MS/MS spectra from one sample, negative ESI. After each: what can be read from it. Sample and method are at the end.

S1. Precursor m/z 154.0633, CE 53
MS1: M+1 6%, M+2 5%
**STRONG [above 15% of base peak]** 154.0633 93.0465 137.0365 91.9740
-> Ion formula probably C6H8N3O2-. Retention 1025 s.
Annotated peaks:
93.0465 = C5H5N2-
137.0365 = C6H5N2O2-
154.0633 = C6H8N3O2- precursor

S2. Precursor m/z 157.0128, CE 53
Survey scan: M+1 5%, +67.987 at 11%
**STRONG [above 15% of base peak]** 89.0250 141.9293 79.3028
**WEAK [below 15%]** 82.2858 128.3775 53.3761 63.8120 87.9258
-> Ion formula probably C5H2N4NaO-. Another ion of the same compound would help confirm this. Some main peaks are unassigned, so the spectrum may be mixed. Retention 1025 s.

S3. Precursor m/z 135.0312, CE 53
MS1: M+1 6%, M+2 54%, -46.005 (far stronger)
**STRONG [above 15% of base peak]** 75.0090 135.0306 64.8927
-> Ion formula probably C5H3N4O-. A better scan would help confirm this. Retention 1025 s.

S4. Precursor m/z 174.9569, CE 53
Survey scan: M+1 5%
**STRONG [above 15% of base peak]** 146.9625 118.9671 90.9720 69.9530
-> Reads as inorganic or metal-containing ion. A better scan would help confirm this. Retention 1025 s.

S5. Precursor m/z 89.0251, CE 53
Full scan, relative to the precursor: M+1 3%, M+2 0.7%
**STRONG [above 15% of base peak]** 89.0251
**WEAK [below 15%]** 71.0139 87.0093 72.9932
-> Ion C3H5O3-, likely [M-H]- of C3H6O3; structure open. Retention 1028 s.
Structure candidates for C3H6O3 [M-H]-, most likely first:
Lactic acid, CC(O)C(=O)O, p=0.17
1,1-dihydroxypropan-2-one, CC(=O)C(O)O, p=0.08
Dihydroxyacetone, O=C(CO)CO, p=0.06
prop-2-ene-1,1,2-triol, C=C(O)C(O)O, p=0.05
3,3-dihydroxypropanal, O=CCC(O)O, p=0.04
none of these, p=0.60
Annotated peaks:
71.0139 = C3H3O2-
72.9932 = C2HO3-
89.0251 = C3H5O3- precursor

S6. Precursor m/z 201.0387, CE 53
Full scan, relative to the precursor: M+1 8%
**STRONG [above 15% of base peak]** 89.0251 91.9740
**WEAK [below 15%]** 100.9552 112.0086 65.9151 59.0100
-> Ion formula probably C7H6N4NaO2-. Another ion of the same compound would help confirm this. Retention 1032 s.

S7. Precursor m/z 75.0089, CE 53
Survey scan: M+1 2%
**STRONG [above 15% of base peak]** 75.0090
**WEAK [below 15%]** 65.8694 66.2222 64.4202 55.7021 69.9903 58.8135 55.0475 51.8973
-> Composition C2H3O3-; not identified further. A better scan would help confirm this. Retention 1035 s.

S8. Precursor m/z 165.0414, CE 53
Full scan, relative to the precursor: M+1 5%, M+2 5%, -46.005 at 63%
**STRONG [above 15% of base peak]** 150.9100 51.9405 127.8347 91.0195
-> Ion formula probably C6H5N4O2-. Some main peaks are unassigned, so the spectrum may be mixed. Retention 1035 s.

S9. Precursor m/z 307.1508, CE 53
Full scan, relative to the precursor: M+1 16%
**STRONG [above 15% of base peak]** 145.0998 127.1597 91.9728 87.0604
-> Ion formula probably C12H23N2O7-. A better scan would help confirm this. Some main peaks are unassigned, so the spectrum may be mixed. Retention 1038 s.

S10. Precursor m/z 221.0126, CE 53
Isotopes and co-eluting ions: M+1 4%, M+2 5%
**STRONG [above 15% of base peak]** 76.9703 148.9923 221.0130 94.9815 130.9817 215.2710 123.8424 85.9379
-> Reads as inorganic or metal-containing ion. Retention 1038 s.

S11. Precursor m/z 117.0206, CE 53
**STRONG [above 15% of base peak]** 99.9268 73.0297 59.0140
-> Ion formula probably C5HN4-. Another ion of the same compound would help confirm this. The spectrum may be mixed. Retention 1039 s.

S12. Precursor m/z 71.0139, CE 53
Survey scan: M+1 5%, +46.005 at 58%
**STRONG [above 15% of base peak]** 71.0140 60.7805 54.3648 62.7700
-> Ion formula probably C3H3O2-. Another ion of the same compound would help confirm this. Some main peaks are unassigned, so the spectrum may be mixed. Retention 1041 s.

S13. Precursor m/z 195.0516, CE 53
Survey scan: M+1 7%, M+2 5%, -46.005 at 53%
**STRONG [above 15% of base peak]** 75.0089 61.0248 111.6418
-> Ion formula probably C7H7N4O3-. A better scan would help confirm this. Some main peaks are unassigned, so the spectrum may be mixed. Retention 1042 s.

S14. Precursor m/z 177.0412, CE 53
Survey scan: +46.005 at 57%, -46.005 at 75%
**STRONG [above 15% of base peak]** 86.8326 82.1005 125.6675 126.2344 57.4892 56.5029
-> Ion formula probably C7H5N4O2-. Another ion of the same compound would help confirm this. Some main peaks are unassigned, so the spectrum may be mixed. Retention 1042 s.

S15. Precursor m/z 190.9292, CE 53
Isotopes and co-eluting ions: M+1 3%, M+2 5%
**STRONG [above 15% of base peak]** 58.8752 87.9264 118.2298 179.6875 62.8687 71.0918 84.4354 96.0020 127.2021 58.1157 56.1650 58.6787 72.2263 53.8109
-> Reads as inorganic or metal-containing ion. A better scan would help confirm this. Retention 1044 s.

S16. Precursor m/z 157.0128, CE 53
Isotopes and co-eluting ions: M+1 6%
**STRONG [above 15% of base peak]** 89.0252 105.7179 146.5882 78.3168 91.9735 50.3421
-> Ion formula probably C5H2N4NaO-. Another ion of the same compound would help confirm this. Some main peaks are unassigned, so the spectrum may be mixed. Retention 1048 s.

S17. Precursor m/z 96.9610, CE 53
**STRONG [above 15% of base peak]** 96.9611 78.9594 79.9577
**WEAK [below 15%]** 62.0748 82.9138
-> Reads as inorganic or metal-containing ion. A better scan would help confirm this. Retention 1048 s.

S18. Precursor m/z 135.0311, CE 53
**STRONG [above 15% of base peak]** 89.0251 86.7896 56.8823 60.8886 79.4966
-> Ion formula probably C5H3N4O-. A better scan would help confirm this. The spectrum may be mixed. Retention 1049 s.

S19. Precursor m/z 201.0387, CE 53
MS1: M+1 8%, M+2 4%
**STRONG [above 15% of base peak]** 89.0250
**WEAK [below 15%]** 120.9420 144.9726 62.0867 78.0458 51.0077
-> Ion formula probably C7H6N4NaO2-. Another ion of the same compound would help confirm this. Retention 1055 s.

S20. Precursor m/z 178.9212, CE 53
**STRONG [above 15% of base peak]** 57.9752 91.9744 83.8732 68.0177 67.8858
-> Reads as inorganic or metal-containing ion. The spectrum may be mixed. Retention 1055 s.

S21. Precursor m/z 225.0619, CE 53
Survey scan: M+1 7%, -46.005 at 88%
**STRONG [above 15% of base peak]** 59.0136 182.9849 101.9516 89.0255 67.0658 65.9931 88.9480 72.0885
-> Ion formula probably C8H9N4O4-. Another ion of the same compound would help confirm this. Some main peaks are unassigned, so the spectrum may be mixed. Retention 1058 s.

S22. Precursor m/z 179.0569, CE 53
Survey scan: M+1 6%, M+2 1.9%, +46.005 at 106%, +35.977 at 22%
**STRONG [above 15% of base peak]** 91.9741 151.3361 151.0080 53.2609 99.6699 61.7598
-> Ion formula probably C7H7N4O2-. A better scan would help confirm this. Some main peaks are unassigned, so the spectrum may be mixed. Retention 1061 s.

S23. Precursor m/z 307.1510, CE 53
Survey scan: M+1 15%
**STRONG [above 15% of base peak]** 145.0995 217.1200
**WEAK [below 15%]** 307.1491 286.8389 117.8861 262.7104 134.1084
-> Tentatively fructosyl-lysine, NC(CCCCNCC(=O)C(O)C(O)C(O)CO)C(=O)O (C12H24N2O7, [M-H]-). Retention 1061 s.
Structure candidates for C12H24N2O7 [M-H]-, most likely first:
fructosyl-lysine, NC(CCCCNCC(=O)C(O)C(O)C(O)CO)C(=O)O, p=0.56
none of these, p=0.44
Annotated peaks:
145.0995 = C6H13N2O2-
217.1200 = C9H17N2O4-
307.1491 = C12H23N2O7- precursor

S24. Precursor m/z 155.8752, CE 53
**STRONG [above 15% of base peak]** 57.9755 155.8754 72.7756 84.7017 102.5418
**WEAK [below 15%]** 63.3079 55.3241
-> Reads as inorganic or metal-containing ion. A better scan would help confirm this. Retention 1061 s.

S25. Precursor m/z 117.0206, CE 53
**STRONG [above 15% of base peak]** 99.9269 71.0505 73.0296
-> Ion formula probably C5HN4-. Another ion of the same compound would help confirm this. Some main peaks are unassigned, so the spectrum may be mixed. The spectrum may be mixed. Retention 1065 s.

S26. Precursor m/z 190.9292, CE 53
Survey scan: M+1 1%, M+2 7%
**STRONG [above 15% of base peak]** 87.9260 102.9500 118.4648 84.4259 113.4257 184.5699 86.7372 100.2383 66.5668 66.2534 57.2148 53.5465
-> Reads as inorganic or metal-containing ion. A better scan would help confirm this. Retention 1068 s.

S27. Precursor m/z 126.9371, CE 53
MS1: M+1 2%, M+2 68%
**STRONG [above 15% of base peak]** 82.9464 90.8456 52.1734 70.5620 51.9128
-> Reads as inorganic or metal-containing ion. A better scan would help confirm this. Retention 1068 s.

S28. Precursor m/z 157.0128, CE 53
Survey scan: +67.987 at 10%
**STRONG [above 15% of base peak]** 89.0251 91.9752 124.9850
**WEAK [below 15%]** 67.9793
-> Ion formula probably C5H2N4NaO-. Another ion of the same compound would help confirm this. Some main peaks are unassigned, so the spectrum may be mixed. Retention 1071 s.

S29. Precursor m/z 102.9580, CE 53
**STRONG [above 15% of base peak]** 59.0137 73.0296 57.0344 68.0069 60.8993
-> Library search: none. No formula scored well. The spectrum may be mixed. Retention 1072 s.

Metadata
Species: Rattus norvegicus
Instrument: Thermo Q Exactive Orbitrap
Preparation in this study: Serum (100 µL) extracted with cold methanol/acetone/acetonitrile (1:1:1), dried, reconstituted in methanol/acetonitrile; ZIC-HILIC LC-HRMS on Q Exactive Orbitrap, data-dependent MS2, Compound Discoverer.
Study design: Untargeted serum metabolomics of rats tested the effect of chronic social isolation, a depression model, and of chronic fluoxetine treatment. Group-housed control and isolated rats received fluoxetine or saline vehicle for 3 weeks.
Treatment: vehicle (saline)
Health: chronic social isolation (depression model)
Time: 3 weeks treatment
Material: serum
Study: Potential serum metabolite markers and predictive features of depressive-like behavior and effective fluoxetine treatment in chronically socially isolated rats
